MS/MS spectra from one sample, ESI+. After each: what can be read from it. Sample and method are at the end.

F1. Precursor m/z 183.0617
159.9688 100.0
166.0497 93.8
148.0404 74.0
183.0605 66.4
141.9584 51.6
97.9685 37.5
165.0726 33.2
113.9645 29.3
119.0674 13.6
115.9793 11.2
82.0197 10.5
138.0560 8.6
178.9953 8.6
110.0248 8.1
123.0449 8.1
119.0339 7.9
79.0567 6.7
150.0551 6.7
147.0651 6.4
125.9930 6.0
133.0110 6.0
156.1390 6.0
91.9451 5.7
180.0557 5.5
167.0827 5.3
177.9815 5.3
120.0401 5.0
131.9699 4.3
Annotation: Likely inorganic or metal-containing ion. This scan alone may not settle the call. Confidence 0.64. RT = 35 s

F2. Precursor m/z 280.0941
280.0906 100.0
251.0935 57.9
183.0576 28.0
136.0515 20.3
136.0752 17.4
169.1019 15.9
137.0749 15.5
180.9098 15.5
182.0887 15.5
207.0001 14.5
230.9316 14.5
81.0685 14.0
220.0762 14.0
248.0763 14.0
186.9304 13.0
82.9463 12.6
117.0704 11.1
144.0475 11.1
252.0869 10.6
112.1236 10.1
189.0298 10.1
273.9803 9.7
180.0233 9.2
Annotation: Losses from the precursor: C3H9NO2 to 189.0298. Small ions: 117.0704 C9H9+. Formula: undetermined. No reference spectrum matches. RT = 101 s

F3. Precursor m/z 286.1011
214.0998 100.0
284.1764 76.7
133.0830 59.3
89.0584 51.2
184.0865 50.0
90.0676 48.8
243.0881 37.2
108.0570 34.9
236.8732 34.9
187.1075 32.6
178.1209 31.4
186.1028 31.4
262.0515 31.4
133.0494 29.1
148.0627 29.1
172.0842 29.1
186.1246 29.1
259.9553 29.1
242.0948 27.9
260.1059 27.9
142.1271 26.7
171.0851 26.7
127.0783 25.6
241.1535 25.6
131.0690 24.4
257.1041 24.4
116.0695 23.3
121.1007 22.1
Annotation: Small ions: 116.0695 C5H10NO2+, 89.0584 C4H9O2+. Possible markers: 89.0584 (polyethylene glycol unit). Formula: undetermined. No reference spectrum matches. RT = 137 s

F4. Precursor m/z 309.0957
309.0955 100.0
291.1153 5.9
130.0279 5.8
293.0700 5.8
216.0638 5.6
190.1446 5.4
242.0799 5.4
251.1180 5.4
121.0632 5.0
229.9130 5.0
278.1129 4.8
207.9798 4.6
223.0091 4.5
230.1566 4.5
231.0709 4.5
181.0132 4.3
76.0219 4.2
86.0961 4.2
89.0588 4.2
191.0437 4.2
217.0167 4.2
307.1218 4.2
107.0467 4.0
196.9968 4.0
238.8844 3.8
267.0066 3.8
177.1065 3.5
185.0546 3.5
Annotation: Composition C14H14N4NaO3+; not identified further. This ion alone may not settle the call. RT = 166 s

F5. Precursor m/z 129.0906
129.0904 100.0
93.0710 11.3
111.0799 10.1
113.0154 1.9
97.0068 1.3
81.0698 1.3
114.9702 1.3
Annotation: Composition C7H13O2+; not identified further. This scan alone may not settle the call. RT = 210 s

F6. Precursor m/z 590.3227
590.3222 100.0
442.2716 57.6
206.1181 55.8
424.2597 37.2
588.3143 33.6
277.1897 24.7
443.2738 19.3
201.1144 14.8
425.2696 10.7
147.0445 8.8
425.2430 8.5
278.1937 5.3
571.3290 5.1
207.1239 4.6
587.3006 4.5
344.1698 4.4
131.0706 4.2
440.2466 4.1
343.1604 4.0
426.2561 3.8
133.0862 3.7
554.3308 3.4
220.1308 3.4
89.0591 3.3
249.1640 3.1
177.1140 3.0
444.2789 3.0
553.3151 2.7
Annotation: Likely formula C34H43N3O6 ([M+H]+, ion C34H44N3O6+). Confidence 0.83. RT = 224 s.
Assigned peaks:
131.0706 C6H11O3+
201.1144 C13H15NO+•
249.1640 C19H21+
277.1897 C16H25N2O2+
426.2561 C21H36N3O6+
442.2716 C30H36NO2+
590.3222 C34H44N3O6+ precursor
Possible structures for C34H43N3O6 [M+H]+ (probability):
O=C(CCc1ccc(O)cc1)NCCCCN(CCCNC(=O)CCc1ccc(O)cc1)C(=O)CCc1ccc(O)cc1 (in silico) (0.20)
not listed (0.80)

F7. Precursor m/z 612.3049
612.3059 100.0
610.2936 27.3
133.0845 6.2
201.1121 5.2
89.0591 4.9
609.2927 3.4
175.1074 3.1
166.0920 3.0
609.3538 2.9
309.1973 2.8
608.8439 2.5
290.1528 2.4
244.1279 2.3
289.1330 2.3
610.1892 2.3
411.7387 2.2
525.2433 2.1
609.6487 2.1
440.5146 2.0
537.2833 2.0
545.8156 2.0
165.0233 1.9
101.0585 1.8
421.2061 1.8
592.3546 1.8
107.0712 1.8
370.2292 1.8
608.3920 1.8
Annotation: Ion formula probably C34H43N3NaO6+. This ion alone may not settle the call. RT = 225 s

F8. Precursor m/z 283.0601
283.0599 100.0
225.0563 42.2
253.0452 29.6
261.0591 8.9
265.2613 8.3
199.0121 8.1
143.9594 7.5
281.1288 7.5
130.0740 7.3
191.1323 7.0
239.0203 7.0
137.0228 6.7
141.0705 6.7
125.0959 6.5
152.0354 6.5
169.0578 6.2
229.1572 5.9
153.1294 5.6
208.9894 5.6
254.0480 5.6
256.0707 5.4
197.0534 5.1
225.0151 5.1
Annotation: Composition C16H11O5+; not identified further. RT = 256 s

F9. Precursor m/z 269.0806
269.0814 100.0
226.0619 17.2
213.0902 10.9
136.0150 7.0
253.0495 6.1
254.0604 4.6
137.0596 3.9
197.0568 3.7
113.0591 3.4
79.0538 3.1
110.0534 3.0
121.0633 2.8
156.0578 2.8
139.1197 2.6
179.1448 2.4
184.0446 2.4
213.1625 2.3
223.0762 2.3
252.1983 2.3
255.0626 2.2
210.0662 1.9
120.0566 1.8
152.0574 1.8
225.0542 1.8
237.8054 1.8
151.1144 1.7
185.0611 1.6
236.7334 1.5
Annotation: [M+H]+ of C16H12O4; best candidate, uncertain: Formononetin, COc1ccc(-c2coc3cc(O)ccc3c2=O)cc1. Confidence 0.51. RT = 261 s.
Assigned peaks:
79.0538 C6H7+
120.0566 C8H8O+•
121.0633 C8H9O+
136.0150 C7H4O3+•
137.0596 C8H9O2+
210.0662 C14H10O2+•
213.0902 C14H13O2+ loss of C2O2
225.0542 C14H9O3+ loss of C2H4O
226.0619 C14H10O3+•
253.0495 C15H9O4+ loss of CH4
269.0814 C16H13O4+ precursor
Possible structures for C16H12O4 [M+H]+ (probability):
Formononetin, COc1ccc(-c2coc3cc(O)ccc3c2=O)cc1 (0.51)
isoformononetin, COc1ccc2c(=O)c(-c3ccc(O)cc3)coc2c1 (0.28)
6-hydroxy-3-(4-methoxyphenyl)chromen-4-one, COc1ccc(-c2coc3ccc(O)cc3c2=O)cc1 (0.04)
not listed (0.17)

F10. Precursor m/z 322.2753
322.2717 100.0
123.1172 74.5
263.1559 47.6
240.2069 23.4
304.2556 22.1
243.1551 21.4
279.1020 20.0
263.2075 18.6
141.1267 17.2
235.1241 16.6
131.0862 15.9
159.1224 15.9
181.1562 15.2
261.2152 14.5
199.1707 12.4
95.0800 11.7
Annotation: Ion formula probably C20H36NO2+. RT = 317 s

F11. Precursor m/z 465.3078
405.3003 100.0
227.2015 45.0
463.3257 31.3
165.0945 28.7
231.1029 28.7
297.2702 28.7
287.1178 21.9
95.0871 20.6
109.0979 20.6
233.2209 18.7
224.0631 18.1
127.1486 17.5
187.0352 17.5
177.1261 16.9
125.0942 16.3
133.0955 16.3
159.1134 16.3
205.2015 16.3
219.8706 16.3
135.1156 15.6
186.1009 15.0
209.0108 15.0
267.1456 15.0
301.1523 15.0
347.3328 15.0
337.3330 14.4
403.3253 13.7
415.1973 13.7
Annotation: Small ions: 135.1156 C10H15+, 127.1486 C9H19+. Formula: undetermined. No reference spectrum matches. RT = 469 s

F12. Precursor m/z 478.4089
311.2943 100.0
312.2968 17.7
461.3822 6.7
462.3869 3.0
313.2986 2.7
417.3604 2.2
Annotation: Composition C26H56NO6+; not identified further. Much of the strong signal is not assigned to this ion. RT = 495 s

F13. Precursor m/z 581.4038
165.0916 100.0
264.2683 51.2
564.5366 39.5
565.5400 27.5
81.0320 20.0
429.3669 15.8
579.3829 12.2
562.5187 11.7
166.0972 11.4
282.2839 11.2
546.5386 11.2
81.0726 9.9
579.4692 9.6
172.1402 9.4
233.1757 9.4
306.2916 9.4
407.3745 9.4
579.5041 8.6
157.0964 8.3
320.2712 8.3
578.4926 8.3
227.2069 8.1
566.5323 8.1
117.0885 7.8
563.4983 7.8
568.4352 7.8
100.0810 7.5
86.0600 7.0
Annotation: Small ions: 86.0600 C4H8NO+. Formula: undetermined. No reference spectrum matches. RT = 528 s

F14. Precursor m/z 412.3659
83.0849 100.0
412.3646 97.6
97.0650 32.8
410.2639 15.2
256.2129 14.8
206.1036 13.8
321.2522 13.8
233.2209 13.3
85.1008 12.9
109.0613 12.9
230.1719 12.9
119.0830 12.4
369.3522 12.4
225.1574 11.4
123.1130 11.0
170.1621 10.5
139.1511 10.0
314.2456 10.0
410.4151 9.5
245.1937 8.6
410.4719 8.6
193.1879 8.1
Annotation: Small ions: 97.0650 C6H9O+, 85.1008 C6H13+, 83.0849 C6H11+. Formula: undetermined. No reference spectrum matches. RT = 584 s

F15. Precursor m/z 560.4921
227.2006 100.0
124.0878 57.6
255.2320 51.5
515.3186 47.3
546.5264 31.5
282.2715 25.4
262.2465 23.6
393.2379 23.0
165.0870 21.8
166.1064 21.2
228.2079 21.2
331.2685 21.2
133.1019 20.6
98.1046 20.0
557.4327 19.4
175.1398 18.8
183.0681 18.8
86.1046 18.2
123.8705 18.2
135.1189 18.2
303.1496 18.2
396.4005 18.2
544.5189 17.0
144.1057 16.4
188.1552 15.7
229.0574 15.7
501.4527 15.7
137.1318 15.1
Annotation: Small ions: 137.1318 C10H17+. Formula: undetermined. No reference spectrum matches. RT = 585 s

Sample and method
Sample origin: Homo sapiens
Instrument: maXis
Study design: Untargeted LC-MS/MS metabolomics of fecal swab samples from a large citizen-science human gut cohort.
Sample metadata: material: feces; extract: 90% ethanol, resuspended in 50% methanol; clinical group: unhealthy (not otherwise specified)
Title: AmericanGut3K dataset
Repository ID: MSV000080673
